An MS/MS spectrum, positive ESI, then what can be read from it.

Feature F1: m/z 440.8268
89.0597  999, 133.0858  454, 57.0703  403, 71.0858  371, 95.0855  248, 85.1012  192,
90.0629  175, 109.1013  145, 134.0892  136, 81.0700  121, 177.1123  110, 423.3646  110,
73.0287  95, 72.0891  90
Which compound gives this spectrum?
By mass alone: 133.0858 C6H13O3+, 109.1013 C8H13+, 95.0855 C7H11+, 89.0597 C4H9O2+, 85.1012 C6H13+, 81.0700 C6H9+, 73.0287 C3H5O2+, 71.0858 C5H11+, 57.0703 C4H9+. No formula scored well. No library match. Retention time: 432 s.

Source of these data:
Source given for the study: environmental samples
Acquired on: Q Exactive
Study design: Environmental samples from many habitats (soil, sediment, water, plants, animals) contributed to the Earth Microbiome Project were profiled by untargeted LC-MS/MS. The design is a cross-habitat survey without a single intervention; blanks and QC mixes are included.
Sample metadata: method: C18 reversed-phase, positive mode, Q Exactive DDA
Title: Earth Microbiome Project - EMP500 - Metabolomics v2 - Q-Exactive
